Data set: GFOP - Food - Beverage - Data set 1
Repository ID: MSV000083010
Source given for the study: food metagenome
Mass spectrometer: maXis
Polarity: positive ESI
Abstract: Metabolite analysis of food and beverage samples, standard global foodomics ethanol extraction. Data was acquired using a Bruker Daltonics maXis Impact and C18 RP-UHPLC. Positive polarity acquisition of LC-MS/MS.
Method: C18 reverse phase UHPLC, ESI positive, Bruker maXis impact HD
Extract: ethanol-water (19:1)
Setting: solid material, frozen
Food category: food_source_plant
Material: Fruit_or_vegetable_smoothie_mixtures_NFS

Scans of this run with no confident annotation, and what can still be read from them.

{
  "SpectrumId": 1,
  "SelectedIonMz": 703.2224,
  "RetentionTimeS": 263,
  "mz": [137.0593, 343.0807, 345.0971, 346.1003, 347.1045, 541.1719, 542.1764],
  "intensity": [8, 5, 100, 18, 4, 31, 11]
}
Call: C34H39O16+; most likely C34H38O16 as [M+H]+. No structure assigned. Class: Flavonoids. Estimated probability 0.83.
Peak formulas, by exact mass: 541.1719 C28H29O11+; 345.0971 C18H17O7+; 137.0593 C8H9O2+

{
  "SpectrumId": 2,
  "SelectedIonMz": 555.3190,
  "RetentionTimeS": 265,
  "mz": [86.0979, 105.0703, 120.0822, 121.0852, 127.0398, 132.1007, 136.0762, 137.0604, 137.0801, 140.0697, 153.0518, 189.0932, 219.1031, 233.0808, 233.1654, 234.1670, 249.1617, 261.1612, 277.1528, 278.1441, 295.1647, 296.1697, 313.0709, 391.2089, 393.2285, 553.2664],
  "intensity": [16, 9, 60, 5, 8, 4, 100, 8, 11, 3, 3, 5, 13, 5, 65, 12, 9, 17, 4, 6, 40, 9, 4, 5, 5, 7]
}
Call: Tentative composition C30H43N4O6+. Estimated probability 0.82.
Peak formulas, by exact mass: 277.1528 C10H21N4O5+; 261.1612 C15H21N2O2+; 249.1617 C14H21N2O2+; 233.1654 C14H21N2O+; 219.1031 C13H15O3+; 137.0604 C8H9O2+; 136.0762 C8H10NO+; 127.0398 C6H7O3+; 120.0822 C8H10N+; 105.0703 C8H9+
Ranked candidates for C30H42N4O6 [M+H]+: CCC(C)C(NC(=O)C(N)Cc1ccccc1)C(=O)NC(Cc1ccc(O)cc1)C(=O)NC(CC(C)C)C(=O)O (in silico) 0.04; CCC(C)C(NC(=O)C(Cc1ccc(O)cc1)NC(=O)C(NC(=O)C(N)Cc1ccccc1)C(C)CC)C(=O)O (in silico) 0.03; CC(C)CC(NC(=O)C(Cc1ccc(O)cc1)NC(=O)C(CC(C)C)NC(=O)C(N)Cc1ccccc1)C(=O)O (in silico) 0.03; something else 0.90

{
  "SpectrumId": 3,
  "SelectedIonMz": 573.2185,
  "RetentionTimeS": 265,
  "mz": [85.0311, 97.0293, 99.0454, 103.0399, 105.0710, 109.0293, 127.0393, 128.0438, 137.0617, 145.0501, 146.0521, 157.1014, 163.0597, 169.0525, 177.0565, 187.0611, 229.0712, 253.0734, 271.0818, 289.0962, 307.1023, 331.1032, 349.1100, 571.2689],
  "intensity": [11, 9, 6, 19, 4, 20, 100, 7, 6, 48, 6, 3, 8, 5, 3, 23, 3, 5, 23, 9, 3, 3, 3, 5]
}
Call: C26H37O14+; most likely C26H36O14 as [M+H]+. No structure assigned. Estimated probability 0.71.
Peak formulas, by exact mass: 271.0818 C12H15O7+; 187.0611 C8H11O5+; 145.0501 C6H9O4+; 127.0393 C6H7O3+; 109.0293 C6H5O2+; 103.0399 C4H7O3+; 99.0454 C5H7O2+; 97.0293 C5H5O2+
